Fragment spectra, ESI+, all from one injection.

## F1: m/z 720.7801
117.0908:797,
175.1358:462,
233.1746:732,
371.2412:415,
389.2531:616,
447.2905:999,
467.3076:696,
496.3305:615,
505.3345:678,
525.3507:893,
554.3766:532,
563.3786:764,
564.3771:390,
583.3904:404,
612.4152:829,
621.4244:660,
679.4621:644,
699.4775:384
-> Fragments with one fitting formula: 117.0908 C6H13O2+. RT = 10.8 min

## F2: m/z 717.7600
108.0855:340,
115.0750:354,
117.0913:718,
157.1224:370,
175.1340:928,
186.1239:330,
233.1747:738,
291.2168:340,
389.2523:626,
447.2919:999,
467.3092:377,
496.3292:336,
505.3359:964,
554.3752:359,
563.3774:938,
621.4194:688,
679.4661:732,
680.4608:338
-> Fragments with one fitting formula: 157.1224 C9H17O2+, 117.0913 C6H13O2+. RT = 11.5 min

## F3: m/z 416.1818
104.0566:61,
110.0715:123 [C5H8N3+],
120.0810:438 [C8H10N+],
121.0647:49 [C8H9O+],
129.1007:69,
136.0761:154 [C8H10NO+],
146.0671:54,
162.0878:100 [C5H12N3O3+],
163.0772:50,
165.0531:118 [C7H7N3O2+•],
191.0735:55,
206.0957:58 [C15H12N+],
207.1131:999 [C11H15N2O2+],
215.1404:66,
267.1034:57,
274.0816:53 [C13H12N3O4+],
280.0720:58,
378.6577:49
-> Best ion formula, uncertain: C21H26N3O6+. Estimated probability 0.59. RT = 2.7 min.
Structure candidates for C21H25N3O6 [M+H]+, most likely first: 0.23 Ser-Phe-Tyr, NC(CO)C(=O)NC(Cc1ccccc1)C(=O)NC(Cc1ccc(O)cc1)C(=O)O; 0.09 Tyr-Ala-Tyr, CC(NC(=O)C(N)Cc1ccc(O)cc1)C(=O)NC(Cc1ccc(O)cc1)C(=O)O; 0.08 Ala-Tyr-Tyr, CC(N)C(=O)NC(Cc1ccc(O)cc1)C(=O)NC(Cc1ccc(O)cc1)C(=O)O; 0.05 Phe-Ser-Tyr, NC(Cc1ccccc1)C(=O)NC(CO)C(=O)NC(Cc1ccc(O)cc1)C(=O)O; 0.55 none of these

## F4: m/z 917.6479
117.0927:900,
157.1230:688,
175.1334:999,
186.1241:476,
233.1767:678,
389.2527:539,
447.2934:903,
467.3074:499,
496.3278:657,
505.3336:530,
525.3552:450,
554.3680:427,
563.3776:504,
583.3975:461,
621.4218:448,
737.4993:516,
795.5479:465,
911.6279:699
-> Fragments with one fitting formula: 157.1230 C9H17O2+. RT = 9.7 min

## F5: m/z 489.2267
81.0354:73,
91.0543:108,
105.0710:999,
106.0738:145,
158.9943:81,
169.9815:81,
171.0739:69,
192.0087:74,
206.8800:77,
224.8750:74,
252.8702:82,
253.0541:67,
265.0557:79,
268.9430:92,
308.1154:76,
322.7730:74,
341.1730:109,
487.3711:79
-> Best ion formula, uncertain: C30H33O6+. Another ion of the same compound would help confirm this. RT = 7.5 min

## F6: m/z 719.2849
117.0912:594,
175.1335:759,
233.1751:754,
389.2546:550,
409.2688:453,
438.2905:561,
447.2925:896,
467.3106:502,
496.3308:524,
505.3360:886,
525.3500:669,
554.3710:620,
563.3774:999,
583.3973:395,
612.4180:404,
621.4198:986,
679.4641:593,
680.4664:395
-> Fragments with one fitting formula: 117.0912 C6H13O2+. RT = 11.1 min

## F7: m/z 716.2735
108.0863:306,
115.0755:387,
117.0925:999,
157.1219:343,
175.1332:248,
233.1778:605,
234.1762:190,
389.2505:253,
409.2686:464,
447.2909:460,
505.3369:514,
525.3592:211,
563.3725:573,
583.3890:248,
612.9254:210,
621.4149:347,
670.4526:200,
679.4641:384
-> Fragments with one fitting formula: 115.0755 C6H11O2+. RT = 11.1 min

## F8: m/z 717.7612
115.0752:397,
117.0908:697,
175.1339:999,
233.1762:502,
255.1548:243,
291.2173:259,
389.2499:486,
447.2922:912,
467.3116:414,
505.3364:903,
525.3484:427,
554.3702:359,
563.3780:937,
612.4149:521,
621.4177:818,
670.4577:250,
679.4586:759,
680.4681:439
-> Fragments with one fitting formula: 117.0908 C6H13O2+. RT = 11.0 min

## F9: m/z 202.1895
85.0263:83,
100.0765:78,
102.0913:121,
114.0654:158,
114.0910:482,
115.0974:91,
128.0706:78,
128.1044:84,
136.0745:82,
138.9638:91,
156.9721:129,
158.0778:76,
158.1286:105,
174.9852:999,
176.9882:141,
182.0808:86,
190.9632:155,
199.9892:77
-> Fragments with one fitting formula: 158.1286 C7H16N3O+, 102.0913 C5H12NO+. RT = 0.3 min

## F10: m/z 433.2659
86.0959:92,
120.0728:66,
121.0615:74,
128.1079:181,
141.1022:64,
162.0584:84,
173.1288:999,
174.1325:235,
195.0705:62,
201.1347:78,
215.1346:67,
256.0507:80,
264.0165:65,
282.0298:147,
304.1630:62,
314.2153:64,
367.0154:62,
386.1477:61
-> Fragments with one fitting formula: 173.1288 C8H17N2O2+, 141.1022 C7H13N2O+, 86.0959 C5H12N+. RT = 1.4 min

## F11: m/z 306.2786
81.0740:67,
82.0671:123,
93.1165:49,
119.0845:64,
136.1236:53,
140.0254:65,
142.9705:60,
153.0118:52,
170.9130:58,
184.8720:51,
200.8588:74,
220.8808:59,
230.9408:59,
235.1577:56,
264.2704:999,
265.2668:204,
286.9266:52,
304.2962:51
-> Best ion formula, uncertain: C20H36NO+. RT = 7.0 min

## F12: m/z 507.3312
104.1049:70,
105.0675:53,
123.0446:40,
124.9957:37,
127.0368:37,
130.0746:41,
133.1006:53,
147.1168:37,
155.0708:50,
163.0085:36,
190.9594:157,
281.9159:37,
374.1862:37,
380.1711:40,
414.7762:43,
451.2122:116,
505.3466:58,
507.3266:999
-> Fragments with one fitting formula: 155.0708 C8H11O3+, 147.1168 C11H15+, 133.1006 C10H13+, 123.0446 C7H7O2+. RT = 7.1 min

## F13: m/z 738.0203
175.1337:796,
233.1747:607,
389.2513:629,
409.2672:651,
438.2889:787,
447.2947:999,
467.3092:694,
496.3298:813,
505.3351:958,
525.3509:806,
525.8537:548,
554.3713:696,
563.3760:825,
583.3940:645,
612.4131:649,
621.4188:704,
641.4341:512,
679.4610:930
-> No annotation. RT = 11.9 min

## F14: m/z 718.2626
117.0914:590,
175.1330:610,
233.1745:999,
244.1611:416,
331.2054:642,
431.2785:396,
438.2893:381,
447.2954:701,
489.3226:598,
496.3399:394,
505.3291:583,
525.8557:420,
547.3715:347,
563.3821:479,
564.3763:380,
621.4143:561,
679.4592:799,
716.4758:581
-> Fragments with one fitting formula: 117.0914 C6H13O2+. RT = 9.9 min

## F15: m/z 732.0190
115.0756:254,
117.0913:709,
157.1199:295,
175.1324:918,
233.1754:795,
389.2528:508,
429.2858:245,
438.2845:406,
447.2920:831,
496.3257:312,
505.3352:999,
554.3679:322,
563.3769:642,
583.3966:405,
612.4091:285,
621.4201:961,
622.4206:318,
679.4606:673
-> Fragments with one fitting formula: 117.0913 C6H13O2+, 115.0756 C6H11O2+. RT = 12.0 min

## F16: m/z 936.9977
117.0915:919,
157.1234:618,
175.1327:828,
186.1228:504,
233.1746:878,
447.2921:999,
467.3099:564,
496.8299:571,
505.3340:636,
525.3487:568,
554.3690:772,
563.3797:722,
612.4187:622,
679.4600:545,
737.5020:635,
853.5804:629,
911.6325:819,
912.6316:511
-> Fragments with one fitting formula: 117.0915 C6H13O2+. RT = 10.3 min

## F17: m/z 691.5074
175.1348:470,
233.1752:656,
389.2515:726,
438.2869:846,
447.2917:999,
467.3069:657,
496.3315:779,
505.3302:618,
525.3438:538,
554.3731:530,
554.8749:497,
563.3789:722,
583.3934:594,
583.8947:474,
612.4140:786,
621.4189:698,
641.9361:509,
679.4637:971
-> Unknown. RT = 9.6 min

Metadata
Organism or sample type: Mus musculus
MS platform: impact
Study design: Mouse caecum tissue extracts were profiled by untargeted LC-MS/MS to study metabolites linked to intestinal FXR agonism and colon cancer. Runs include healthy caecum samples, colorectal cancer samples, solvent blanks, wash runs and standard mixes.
Run details: material: caecum tissue; extract: methanol-water (1:1); health: healthy; method: C18 RP-UHPLC, Bruker Maxis Impact, positive ESI
Dataset: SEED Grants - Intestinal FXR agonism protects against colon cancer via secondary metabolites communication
